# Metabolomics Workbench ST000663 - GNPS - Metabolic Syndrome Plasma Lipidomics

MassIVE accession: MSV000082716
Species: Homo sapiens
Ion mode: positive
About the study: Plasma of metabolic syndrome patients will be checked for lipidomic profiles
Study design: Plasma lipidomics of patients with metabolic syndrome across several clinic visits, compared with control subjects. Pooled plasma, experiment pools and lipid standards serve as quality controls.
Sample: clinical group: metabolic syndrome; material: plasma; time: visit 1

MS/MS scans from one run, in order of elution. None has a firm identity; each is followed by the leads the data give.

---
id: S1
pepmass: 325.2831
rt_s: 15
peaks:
  57.069: 4
  59.056: 2
  83.082: 2
  98.092: 5
  98.969: 2
  100.108: 14
  176.994: 3
  180.163: 55
  208.157: 100  # C12H20N2O+•
  220.949: 2
  220.988: 7
  226.167: 38
  264.937: 10
  264.990: 8
  280.075: 6
  280.254: 2
  308.151: 10
  308.241: 54
Annotation: Best ion formula, uncertain: C19H37N2O2+. Confidence 0.71.

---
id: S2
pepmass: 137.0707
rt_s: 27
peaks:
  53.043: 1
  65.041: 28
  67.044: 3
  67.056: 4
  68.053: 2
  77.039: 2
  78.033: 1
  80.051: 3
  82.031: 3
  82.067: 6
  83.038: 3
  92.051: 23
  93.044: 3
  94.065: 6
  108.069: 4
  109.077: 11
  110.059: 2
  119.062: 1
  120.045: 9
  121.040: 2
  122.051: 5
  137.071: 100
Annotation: Best ion formula, uncertain: C7H9N2O+. This spectrum alone may not be enough to confirm it.

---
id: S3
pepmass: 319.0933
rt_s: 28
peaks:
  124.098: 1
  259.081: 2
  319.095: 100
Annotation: Best ion formula, uncertain: C15H20KO5+. Another ion of the same compound would help confirm this.

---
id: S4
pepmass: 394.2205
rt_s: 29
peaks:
  114.087: 8
  119.050: 10
  135.080: 45  # C9H11O+
  149.027: 7
  161.096: 13  # C11H13O+
  173.094: 6
  191.102: 11
  193.083: 11
  209.117: 96  # C12H17O3+ (C9H15NO3 lost)
  265.024: 10
  271.119: 9  # C13H19O6+ (C8H13N lost)
  281.138: 19  # C15H21O5+ (C6H11NO lost)
  317.116: 20
  334.092: 6
  334.181: 7
  334.216: 13
  341.182: 19  # C17H27NO6+•
  376.206: 11
  377.133: 30
  377.196: 34  # C21H29O6+ (NH3 lost)
  377.245: 7
  394.222: 100  # precursor
Annotation: Likely Bisphenol A bis(2,3-dihydroxypropyl) ether, CC(C)(c1ccc(OCC(O)CO)cc1)c1ccc(OCC(O)CO)cc1 (C21H28O6, [M+NH4]+). Likely class: Benzene and substituted derivatives. Confidence 0.81.
Possible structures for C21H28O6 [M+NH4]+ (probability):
- Bisphenol A bis(2,3-dihydroxypropyl) ether, CC(C)(c1ccc(OCC(O)CO)cc1)c1ccc(OCC(O)CO)cc1 81%
- other 19%

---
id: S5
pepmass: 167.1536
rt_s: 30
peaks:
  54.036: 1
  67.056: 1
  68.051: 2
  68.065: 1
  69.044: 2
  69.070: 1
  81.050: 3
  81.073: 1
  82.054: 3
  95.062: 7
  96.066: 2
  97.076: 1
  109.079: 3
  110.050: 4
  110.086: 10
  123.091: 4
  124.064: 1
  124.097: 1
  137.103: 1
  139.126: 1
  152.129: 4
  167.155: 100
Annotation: Best ion formula, uncertain: C10H19N2+. This spectrum alone may not be enough to confirm it.

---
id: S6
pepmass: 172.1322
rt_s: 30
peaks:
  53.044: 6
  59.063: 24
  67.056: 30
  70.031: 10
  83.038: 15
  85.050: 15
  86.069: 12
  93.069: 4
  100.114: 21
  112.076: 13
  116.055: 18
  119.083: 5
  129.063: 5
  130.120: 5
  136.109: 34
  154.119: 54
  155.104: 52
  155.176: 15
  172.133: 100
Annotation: Best ion formula, uncertain: C9H18NO2+.

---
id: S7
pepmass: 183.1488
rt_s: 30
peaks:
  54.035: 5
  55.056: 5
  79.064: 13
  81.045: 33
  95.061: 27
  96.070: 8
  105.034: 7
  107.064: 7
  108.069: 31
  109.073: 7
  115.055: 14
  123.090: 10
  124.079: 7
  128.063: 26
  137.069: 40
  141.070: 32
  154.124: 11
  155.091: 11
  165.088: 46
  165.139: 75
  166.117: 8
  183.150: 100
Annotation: Losses from the precursor: H2O to 165.139. By mass alone: 165.139 C10H17N2+, 95.061 C5H7N2+, 81.045 C4H5N2+.

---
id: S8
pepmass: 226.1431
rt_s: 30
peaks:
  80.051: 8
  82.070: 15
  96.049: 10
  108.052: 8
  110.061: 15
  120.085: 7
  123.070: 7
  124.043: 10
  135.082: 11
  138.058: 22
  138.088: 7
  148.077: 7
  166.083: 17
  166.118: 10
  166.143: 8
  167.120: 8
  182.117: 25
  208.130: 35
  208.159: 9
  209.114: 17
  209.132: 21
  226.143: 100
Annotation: Likely formula C12H19NO3 ([M+H]+, ion C12H20NO3+).

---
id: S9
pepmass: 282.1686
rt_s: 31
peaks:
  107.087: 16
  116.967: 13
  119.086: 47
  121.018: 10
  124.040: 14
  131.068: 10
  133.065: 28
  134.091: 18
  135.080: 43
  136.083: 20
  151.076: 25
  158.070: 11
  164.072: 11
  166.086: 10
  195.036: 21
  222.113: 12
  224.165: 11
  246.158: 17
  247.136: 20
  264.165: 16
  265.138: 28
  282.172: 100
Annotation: By mass alone: 124.040 C6H6NO2+, 119.086 C9H11+.

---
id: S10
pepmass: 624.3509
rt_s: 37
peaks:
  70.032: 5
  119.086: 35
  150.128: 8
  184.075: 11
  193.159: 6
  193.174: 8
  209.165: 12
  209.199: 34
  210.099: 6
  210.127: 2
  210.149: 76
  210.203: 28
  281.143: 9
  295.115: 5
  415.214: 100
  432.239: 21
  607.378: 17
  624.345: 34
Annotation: By mass alone: 150.128 C10H16N+, 119.086 C9H11+.

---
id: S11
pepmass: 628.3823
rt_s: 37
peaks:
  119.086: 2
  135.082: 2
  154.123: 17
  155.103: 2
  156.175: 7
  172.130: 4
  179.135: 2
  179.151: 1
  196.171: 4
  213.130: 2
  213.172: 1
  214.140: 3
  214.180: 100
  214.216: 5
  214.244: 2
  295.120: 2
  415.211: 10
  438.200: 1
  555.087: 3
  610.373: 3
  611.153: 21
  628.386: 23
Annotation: By mass alone: 156.175 C10H22N+, 154.123 C9H16NO+.

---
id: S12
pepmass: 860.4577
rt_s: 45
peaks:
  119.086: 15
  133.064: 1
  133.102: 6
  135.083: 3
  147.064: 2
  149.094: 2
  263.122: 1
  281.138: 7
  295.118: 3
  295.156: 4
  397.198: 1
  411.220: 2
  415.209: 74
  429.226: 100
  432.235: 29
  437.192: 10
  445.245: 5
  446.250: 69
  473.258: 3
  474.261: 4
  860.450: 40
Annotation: By mass alone: 133.102 C10H13+, 119.086 C9H11+.

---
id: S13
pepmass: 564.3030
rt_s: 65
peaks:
  104.109: 7
  119.088: 4
  133.063: 4  # C7H10NaO+
  168.125: 3
  184.077: 1
  381.238: 2
  461.982: 4
  504.296: 6
  505.228: 55  # C25H39NaO7P+ (C3H9N lost)
  547.263: 6
  564.302: 100  # precursor
Annotation: Probably LPC 20:5, C28H48NO7P, as [M+Na]+. Another ion of the same compound would help confirm this. Confidence 0.77.

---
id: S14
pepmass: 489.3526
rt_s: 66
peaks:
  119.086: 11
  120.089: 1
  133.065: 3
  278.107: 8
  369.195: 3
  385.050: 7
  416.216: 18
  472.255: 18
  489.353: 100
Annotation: Best ion formula, uncertain: C28H50NaO5+. Another ion of the same compound would help confirm this.

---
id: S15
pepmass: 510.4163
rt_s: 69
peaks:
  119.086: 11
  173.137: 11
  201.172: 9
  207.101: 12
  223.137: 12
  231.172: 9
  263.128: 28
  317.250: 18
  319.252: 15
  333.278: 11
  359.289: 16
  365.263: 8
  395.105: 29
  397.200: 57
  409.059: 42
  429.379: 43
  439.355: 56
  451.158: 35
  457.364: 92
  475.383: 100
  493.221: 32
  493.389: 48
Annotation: Best ion formula, uncertain: C30H56NO5+. This scan alone may not settle the call.

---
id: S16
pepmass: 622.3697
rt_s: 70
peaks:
  103.042: 4  # C7H5N+•
  119.086: 4  # C9H11+
  124.996: 1
  184.072: 31  # C5H15NO4P+
  279.155: 4
  327.079: 11
  327.194: 17
  344.223: 8
  344.236: 2  # C18H35NO3P+
  532.286: 6
  604.350: 2
  604.405: 2
  622.371: 100  # precursor
Annotation: Probably PC 22:2;O2, C30H56NO10P, as [M+H]+. Confidence 0.73.

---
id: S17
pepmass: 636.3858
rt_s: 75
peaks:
  125.002: 1
  133.089: 1
  147.081: 1  # C10H11O+
  149.031: 2
  184.072: 28  # C5H15NO4P+
  207.102: 11  # C12H15O3+
  247.208: 2
  291.232: 2  # C19H31O2+
  337.260: 1
  341.170: 4  # C14H30O7P+
  341.185: 1
  358.205: 1
  397.194: 1
  493.282: 1
  576.245: 1
  576.265: 2
  601.414: 1
  618.408: 3
  618.425: 1
  619.428: 8
  634.345: 1
  636.382: 100  # precursor
Annotation: Best ion formula, uncertain: C31H59NO10P+.

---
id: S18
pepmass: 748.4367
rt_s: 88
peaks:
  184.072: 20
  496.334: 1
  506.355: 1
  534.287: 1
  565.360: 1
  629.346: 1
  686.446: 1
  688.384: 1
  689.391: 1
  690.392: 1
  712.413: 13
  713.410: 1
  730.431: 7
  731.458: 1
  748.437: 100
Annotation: Ranked ion formulas (unconfirmed): C37H67NO12P+ 0.22. Losses from the precursor: H2O to 730.431.

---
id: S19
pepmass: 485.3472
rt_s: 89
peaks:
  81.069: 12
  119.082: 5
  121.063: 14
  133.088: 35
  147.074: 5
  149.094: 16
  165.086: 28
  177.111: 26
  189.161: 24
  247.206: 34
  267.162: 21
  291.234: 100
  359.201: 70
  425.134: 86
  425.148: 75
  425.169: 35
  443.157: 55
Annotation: Ion formula C27H49O7+; adduct and structure open. This scan alone may not settle the call.

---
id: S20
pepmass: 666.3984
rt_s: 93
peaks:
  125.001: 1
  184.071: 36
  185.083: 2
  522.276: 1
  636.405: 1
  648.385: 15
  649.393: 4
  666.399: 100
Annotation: No confident match or formula.

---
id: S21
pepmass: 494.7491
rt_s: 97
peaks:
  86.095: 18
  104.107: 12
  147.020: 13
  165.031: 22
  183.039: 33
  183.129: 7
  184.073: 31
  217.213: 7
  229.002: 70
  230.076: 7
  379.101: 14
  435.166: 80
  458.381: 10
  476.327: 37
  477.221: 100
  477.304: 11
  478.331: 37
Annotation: By mass alone: 104.107 C5H14NO+, 86.095 C5H12N+.

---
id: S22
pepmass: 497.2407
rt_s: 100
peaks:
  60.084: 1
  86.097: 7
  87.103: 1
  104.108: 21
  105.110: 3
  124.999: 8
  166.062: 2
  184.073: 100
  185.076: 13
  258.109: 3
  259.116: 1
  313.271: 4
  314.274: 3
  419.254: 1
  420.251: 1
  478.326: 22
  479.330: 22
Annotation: By mass alone: 104.108 C5H14NO+, 86.097 C5H12N+.
